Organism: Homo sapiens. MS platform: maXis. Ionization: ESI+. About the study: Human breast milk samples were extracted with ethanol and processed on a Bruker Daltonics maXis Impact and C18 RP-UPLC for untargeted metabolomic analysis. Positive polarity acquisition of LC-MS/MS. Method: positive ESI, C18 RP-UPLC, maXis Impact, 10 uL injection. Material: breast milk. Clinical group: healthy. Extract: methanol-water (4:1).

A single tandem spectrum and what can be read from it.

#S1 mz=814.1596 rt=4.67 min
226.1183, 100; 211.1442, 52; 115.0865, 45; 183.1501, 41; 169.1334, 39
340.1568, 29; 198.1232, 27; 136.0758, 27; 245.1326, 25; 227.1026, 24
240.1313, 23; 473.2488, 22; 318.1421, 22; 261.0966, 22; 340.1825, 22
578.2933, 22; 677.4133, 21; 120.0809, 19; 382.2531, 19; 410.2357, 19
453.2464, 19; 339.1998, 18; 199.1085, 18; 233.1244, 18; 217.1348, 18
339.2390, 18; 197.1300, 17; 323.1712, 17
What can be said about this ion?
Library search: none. No formula scored well. Fragments with one fitting formula: 136.0758 C8H10NO+, 120.0809 C8H10N+, 115.0865 C5H11N2O+. Possible markers: 136.0758 (tyrosine immonium), 120.0809 (phenylalanine immonium).
